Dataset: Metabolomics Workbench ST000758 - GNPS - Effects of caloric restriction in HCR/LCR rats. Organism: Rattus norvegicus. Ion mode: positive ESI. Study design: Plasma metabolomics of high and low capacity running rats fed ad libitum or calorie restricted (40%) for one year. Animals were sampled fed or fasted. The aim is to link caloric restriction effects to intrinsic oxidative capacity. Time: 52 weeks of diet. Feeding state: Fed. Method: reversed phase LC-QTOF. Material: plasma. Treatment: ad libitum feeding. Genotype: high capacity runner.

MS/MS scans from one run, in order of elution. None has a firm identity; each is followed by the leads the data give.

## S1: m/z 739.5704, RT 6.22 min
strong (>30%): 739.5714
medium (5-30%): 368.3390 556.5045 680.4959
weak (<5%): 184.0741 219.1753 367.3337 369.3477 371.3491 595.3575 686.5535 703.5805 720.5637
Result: Best ion formula, uncertain: C40H81N2NaO6P+.

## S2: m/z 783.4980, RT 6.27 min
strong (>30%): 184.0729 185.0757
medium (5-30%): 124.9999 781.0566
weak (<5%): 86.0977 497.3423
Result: Best ion formula, uncertain: C42H73NO10P+. What was isolated is the M+1 isotope of that ion.

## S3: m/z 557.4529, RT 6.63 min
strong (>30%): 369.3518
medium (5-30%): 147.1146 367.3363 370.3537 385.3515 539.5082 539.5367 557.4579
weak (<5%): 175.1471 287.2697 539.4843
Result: Best ion formula, uncertain: C36H61O4+. This scan alone may not settle the call.
Fragment ions: 367.3363: C27H43+ | 369.3518: C27H45+ | 557.4579: C36H61O4+ (precursor)

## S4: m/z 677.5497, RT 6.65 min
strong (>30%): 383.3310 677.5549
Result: Best ion formula, uncertain: C45H73O4+.
Fragment ions: 383.3310: C27H43O+ | 677.5549: C45H73O4+ (precursor)

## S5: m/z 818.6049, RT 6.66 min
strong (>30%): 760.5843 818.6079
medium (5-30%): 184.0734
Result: Best ion formula, uncertain: C48H85NO7P+. This scan alone may not settle the call.

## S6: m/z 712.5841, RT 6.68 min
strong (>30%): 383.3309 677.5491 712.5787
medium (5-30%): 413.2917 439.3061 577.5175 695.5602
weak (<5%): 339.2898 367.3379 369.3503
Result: Neutral losses: NH3 to 695.5602, H2O + NH3 to 677.5491. Candidate ion formulas, none certain: C40H78N3O7+, score 0.32; C38H83NO8P+, score 0.08.

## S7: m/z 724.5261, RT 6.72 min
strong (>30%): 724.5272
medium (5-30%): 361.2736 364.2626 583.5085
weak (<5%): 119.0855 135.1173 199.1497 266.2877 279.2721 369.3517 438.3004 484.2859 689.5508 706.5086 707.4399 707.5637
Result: A weak lead: PE O-36:5, C41H74NO7P, [M+H]+.
Fragment ions: 361.2736: C23H37O3+ | 369.3517: C27H45+ | 438.3004: C21H45NO6P+ | 583.5085: C39H67O3+ | 724.5272: C41H75NO7P+ (precursor)

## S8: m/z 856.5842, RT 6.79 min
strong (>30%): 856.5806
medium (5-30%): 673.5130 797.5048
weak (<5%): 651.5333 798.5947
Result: Best ion formula, uncertain: C48H84NNaO8P+.

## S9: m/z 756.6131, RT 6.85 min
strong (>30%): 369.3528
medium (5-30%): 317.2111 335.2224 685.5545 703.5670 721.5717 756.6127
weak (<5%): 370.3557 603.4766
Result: Tentatively CCCCCC(O)C=CC1C(O)CC(O)C1CC(=O)CCCCC(=O)OC1CCC2(C)C(=CCC3C2CCC2(C)C(C(C)CCCC(C)C)CCC32)C1 (C47H78O6, [M+NH4]+). Likely class: Steroids and steroid derivatives.
Ranked candidates for C47H78O6 [M+NH4]+: CCCCCC(O)C=CC1C(O)CC(O)C1CC(=O)CCCCC(=O)OC1CCC2(C)C(=CCC3C2CCC2(C)C(C(C)CCCC(C)C)CCC32)C1: 56% | CCCCCC(O)C=CC1OC(O)CC(O)C1CC=CCCCC(=O)OC1CCC2(C)C(=CCC3C2CCC2(C)C(C(C)CCCC(C)C)CCC32)C1: 25% | other: 19%
Fragment ions: 317.2111: C20H29O3+ | 335.2224: C20H31O4+ | 369.3528: C27H45+ | 685.5545: C47H73O3+ (H9NO3 lost) | 703.5670: C47H75O4+ (2 H2O + NH3 lost) | 756.6127: C47H82NO6+ (precursor)

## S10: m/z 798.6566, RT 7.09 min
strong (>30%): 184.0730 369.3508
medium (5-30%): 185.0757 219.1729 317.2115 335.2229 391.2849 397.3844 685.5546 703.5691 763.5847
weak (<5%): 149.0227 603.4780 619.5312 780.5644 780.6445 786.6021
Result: A weak lead: SM 41:3;O2, C46H89N2O6P, [M+H]+. What was isolated is the M+1 isotope of that ion.

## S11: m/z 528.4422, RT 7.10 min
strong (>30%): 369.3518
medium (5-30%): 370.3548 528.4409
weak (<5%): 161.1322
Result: Best ion formula, uncertain: C34H58NO3+.
Fragment ions: 369.3518: C27H45+ | 528.4409: C34H58NO3+ (precursor)

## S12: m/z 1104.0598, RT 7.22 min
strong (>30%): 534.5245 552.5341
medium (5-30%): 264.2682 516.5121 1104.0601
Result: Best ion formula, uncertain: C70H139N2O6+. Much of the strong signal is not assigned to this ion.

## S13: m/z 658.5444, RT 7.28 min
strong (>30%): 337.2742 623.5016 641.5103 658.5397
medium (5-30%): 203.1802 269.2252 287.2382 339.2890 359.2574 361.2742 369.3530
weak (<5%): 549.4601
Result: Best ion formula, uncertain: C41H72NO5+.
Fragment ions: 203.1802: C15H23+ | 287.2382: C20H31O+ | 337.2742: C21H37O3+ | 339.2890: C21H39O3+ | 359.2574: C23H35O3+ | 361.2742: C23H37O3+ | 369.3530: C27H45+ | 623.5016: C41H67O4+ (H2O + NH3 lost) | 658.5397: C41H72NO5+ (precursor)

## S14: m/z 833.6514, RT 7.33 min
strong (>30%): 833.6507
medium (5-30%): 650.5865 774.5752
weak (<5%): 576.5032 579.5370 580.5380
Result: Probably SM 42:3;O2, C47H91N2O6P, as [M+Na]+.
Fragment ions: 774.5752: C44H82NNaO6P+ (C3H9N lost) | 833.6507: C47H91N2NaO6P+ (precursor)

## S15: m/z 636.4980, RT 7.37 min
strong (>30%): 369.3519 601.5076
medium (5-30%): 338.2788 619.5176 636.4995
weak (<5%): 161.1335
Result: Tentatively CCC1CC(C)OC(c2ccc(C(=O)OC3CCC4(C)C(=CCC5C4CCC4(C)C(C(C)CCCC(C)C)CCC54)C3)cc2)O1 or a related isomer (C41H62O4, [M+NH4]+).
Ranked candidates for C41H62O4 [M+NH4]+: CCC1CC(C)OC(c2ccc(C(=O)OC3CCC4(C)C(=CCC5C4CCC4(C)C(C(C)CCCC(C)C)CCC54)C3)cc2)O1: 11% | other: 89%
Fragment ions: 369.3519: C27H45+ | 636.4995: C41H66NO4+ (precursor)
